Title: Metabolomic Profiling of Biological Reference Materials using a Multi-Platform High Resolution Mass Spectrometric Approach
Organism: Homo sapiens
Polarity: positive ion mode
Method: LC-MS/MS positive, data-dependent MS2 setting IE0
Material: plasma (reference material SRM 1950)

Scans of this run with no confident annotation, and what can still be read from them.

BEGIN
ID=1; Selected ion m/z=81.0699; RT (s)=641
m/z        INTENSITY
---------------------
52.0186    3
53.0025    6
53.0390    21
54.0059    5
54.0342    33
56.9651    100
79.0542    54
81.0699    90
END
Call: Ion formula C6H9+; adduct and structure open. Possibly formed in the source.

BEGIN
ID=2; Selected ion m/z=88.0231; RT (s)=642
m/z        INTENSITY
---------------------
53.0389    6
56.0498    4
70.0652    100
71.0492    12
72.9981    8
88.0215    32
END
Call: Not annotated.

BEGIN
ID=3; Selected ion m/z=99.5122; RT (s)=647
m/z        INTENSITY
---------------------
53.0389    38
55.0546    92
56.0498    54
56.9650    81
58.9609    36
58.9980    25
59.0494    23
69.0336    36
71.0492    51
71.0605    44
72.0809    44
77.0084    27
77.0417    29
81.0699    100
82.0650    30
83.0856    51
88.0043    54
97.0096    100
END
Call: No confident match or formula.

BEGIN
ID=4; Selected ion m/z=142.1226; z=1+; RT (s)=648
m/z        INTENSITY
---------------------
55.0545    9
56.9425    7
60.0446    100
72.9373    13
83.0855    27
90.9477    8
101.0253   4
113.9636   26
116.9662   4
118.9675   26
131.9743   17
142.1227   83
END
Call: C8H16NO+; most likely C8H15NO as [M+H]+. No structure assigned. Confidence 0.86.
Assigned peaks: 142.1227 = C8H16NO+ precursor | 83.0855 = C6H11+ loss of C2H5NO | 60.0446 = C2H6NO+ loss of C6H10 | 55.0545 = C4H7+ loss of C4H9NO
Ranked candidates for C8H15NO [M+H]+: N-Cyclohexylacetamide, CC(=O)NC1CCCCC1: 0.49 | not listed: 0.51

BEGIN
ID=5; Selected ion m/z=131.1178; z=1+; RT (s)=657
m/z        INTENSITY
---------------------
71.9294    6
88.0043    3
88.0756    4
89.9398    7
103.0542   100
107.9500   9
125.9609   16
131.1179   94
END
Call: Ion formula C6H15N2O+; adduct and structure open. A better scan would help confirm this.

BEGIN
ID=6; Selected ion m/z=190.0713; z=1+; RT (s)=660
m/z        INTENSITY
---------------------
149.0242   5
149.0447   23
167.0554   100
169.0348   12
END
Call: Reads as siloxane background ion. Confidence 0.95.

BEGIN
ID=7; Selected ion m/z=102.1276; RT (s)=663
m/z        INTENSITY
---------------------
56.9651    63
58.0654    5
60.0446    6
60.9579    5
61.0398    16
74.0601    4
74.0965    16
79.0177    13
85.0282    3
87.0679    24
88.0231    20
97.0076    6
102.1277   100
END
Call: Best ion formula, uncertain: C6H16N+.

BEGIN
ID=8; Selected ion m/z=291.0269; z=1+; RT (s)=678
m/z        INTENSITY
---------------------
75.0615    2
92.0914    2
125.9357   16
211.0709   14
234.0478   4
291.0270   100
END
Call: Best ion formula, uncertain: C11H16O3PS2+. Confidence 0.51.

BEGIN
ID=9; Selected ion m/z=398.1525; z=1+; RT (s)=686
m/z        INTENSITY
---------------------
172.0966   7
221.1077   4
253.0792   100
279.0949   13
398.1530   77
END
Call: Likely O=C(O)COCCN1CCN(C2=Nc3ccccc3Sc3ccccc32)CC1 (C21H23N3O3S, [M+H]+). Confidence 0.75.
Assigned peaks: 398.1530 = C21H24N3O3S+ precursor | 279.0949 = C17H15N2S+ loss of C4H9NO3 | 253.0792 = C15H13N2S+ loss of C6H11NO3 | 172.0966 = C8H14NO3+
Ranked candidates for C21H23N3O3S [M+H]+: O=C(O)COCCN1CCN(C2=Nc3ccccc3Sc3ccccc32)CC1: 0.75 | not listed: 0.25

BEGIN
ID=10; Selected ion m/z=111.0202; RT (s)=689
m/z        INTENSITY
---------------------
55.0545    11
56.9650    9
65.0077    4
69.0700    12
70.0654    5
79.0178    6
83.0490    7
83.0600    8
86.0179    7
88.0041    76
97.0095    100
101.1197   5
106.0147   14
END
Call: Best ion formula, uncertain: C4H8KO+. Another ion of the same compound would help confirm this. Much of the strong signal is not assigned to this ion.

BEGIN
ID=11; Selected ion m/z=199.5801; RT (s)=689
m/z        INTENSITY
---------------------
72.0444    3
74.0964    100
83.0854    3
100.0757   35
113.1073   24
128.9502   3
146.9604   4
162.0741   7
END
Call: Not annotated.

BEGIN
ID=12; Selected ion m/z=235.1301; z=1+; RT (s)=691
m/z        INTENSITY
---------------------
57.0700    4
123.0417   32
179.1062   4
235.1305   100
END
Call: C12H20NaO3+; most likely C12H20O3 as [M+Na]+. No structure assigned. Confidence 0.74.
Assigned peaks: 235.1305 = C12H20NaO3+ precursor | 179.1062 = C11H15O2+ loss of CH5NaO | 123.0417 = C5H8NaO2+ loss of C7H12O | 57.0700 = C4H9+ loss of C8H11NaO3

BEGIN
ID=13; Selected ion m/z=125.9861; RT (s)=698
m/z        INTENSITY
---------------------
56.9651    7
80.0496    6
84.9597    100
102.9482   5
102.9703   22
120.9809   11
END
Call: Probably not a sample metabolite as such: calcium adduct ion, CaC3H4NO2+. Confidence 0.65.

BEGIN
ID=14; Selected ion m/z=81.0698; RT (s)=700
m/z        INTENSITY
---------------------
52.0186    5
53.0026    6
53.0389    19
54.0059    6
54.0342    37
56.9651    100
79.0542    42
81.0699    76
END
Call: Ion formula C6H9+; adduct and structure open. Another ion of the same compound would help confirm this.

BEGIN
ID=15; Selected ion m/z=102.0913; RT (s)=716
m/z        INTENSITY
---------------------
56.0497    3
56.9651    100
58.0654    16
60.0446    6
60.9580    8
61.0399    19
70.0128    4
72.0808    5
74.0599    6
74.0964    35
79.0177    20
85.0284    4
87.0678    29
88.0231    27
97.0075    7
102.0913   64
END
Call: Ion formula C5H12NO+; adduct and structure open.
